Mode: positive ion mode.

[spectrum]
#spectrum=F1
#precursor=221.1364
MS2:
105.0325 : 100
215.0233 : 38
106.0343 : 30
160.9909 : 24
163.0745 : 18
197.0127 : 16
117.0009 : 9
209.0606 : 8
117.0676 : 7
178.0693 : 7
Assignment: Best ion formula, uncertain: C10H21O5+. Possibly formed in the source. Much of the strong signal is not assigned to this ion. Retention time: 6.1 min.

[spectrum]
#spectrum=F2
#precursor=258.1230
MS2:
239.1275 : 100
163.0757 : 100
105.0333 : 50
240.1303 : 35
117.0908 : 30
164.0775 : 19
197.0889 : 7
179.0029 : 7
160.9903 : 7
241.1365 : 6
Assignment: Best ion formula, uncertain: C14H16N3O2+. Retention time: 4.1 min.

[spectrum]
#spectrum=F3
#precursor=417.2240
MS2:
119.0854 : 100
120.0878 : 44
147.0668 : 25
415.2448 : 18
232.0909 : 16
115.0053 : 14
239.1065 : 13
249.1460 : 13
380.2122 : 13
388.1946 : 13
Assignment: Best ion formula, uncertain: C22H34NaO6+. This scan alone may not settle the call. Retention time: 5.3 min.

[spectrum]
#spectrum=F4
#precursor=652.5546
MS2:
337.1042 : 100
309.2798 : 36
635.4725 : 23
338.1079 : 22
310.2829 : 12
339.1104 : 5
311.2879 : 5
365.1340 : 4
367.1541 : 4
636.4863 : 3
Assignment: Best ion formula, uncertain: C39H74NO6+. This scan alone may not settle the call. Retention time: 7.7 min.

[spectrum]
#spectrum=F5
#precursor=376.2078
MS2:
149.0600 : 100 (C9H9O2+)
105.0340 : 27 (C7H5O+)
150.0636 : 13
106.0356 : 2
Assignment: Best ion formula, uncertain: C21H30NO5+. Retention time: 5.4 min.

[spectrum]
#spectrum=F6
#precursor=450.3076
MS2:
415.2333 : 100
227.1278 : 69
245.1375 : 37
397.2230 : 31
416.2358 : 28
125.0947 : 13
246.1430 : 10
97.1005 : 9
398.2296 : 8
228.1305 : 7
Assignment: Best ion formula, uncertain: C22H44NO8+. Much of the strong signal is not assigned to this ion. Retention time: 4.3 min.

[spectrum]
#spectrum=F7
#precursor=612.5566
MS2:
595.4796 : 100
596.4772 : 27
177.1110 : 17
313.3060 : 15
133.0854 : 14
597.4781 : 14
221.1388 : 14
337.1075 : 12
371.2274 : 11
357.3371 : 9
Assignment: Best ion formula, uncertain: C37H74NO5+. Retention time: 8.0 min.

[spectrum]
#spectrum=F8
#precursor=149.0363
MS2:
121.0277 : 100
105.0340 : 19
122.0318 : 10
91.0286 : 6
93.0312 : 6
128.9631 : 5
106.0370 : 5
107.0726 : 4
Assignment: Composition C7H5N2O2+; not identified further. Retention time: 6.3 min.

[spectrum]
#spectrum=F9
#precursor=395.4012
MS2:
145.1009 : 100 (C11H13+)
159.1162 : 48 (C12H15+)
133.1013 : 46 (C10H13+)
173.1305 : 38 (C13H17+)
227.1829 : 29
131.0858 : 28 (C10H11+)
275.2763 : 28
241.1953 : 27
147.1162 : 27 (C11H15+)
187.1466 : 27 (C14H19+)
Assignment: Best ion formula, uncertain: C25H51N2O+. Retention time: 8.5 min.

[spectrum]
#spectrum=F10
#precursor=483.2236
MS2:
451.1761 : 100
475.2262 : 100
376.6978 : 96
183.1488 : 93 (C10H19N2O+)
298.1369 : 93
343.1115 : 89
130.0650 : 86 (C9H8N+)
250.0852 : 86
445.7574 : 86
115.0885 : 82
Assignment: Likely formula C20H36N4O6S ([M+Na]+, ion C20H36N4NaO6S+). Another ion of the same compound would help confirm this. Retention time: 2.5 min.

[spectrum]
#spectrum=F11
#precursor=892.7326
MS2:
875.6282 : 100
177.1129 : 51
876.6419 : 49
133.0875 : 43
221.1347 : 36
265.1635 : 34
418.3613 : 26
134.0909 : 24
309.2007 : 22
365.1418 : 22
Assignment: Best ion formula, uncertain: C57H98NO6+. This scan alone may not settle the call. Retention time: 7.2 min.

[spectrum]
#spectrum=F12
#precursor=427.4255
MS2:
324.3262 : 100 (C21H42NO+)
325.3281 : 31
326.3428 : 9 (C21H44NO+)
332.1666 : 5
216.1282 : 5
325.2889 : 5
240.1508 : 4
153.0922 : 4
169.1219 : 4 (C10H17O2+)
195.1039 : 4
Assignment: Best ion formula, uncertain: C26H55N2O2+. Retention time: 6.3 min.

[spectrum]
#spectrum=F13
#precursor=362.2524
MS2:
163.0750 : 100 (C10H11O2+)
326.2318 : 81 (C18H32NO4+)
362.2541 : 41 (C18H36NO6+ (precursor))
105.0328 : 35 (C7H5O+)
344.2390 : 30 (C18H34NO5+)
164.0779 : 28
221.1381 : 24 (C10H21O5+)
177.1123 : 22 (C8H17O4+)
133.0863 : 20 (C6H13O3+)
199.1267 : 15
Assignment: Best ion formula, uncertain: C18H36NO6+. Retention time: 3.1 min.

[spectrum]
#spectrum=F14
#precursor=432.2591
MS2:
227.1249 : 100 (C12H19O4+)
245.1361 : 91 (C12H21O5+)
415.2309 : 58 (C21H35O8+)
235.1325 : 42 (C14H19O3+)
397.2213 : 42 (C21H33O7+)
295.1523 : 37
416.2371 : 20
246.1389 : 16
236.1306 : 13
228.1266 : 12
Assignment: Best ion formula, uncertain: C21H38NO8+. Another ion of the same compound would help confirm this. Retention time: 4.2 min.

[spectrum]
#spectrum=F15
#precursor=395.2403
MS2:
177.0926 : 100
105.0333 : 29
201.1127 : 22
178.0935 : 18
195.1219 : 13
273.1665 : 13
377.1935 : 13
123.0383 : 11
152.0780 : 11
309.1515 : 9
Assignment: Best ion formula, uncertain: C22H35O6+. Another ion of the same compound would help confirm this. Retention time: 5.2 min.

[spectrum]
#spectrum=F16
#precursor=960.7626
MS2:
309.2779 : 100 (C20H37O2+)
310.2809 : 16
309.1953 : 8
353.3024 : 7 (C22H41O3+)
311.2872 : 7
415.0293 : 7
147.1173 : 6 (C11H15+)
426.3534 : 6 (C25H48NO4+)
477.3869 : 6
505.2491 : 6
Assignment: Best ion formula, uncertain: C54H107NO10P+. Retention time: 7.6 min.

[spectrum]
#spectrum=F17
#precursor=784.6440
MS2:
309.2790 : 100 (C20H37O2+)
310.2814 : 24
767.5487 : 20
273.2545 : 10 (C20H33+)
437.3263 : 10 (C26H45O5+)
441.3592 : 8
133.0813 : 8
337.0977 : 8
768.5522 : 8
311.2788 : 7
Assignment: Best ion formula, uncertain: C49H86NO6+. Retention time: 7.7 min.

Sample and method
Organism: Homo sapiens
Acquired on: maXis
Material: skin swab
Dataset: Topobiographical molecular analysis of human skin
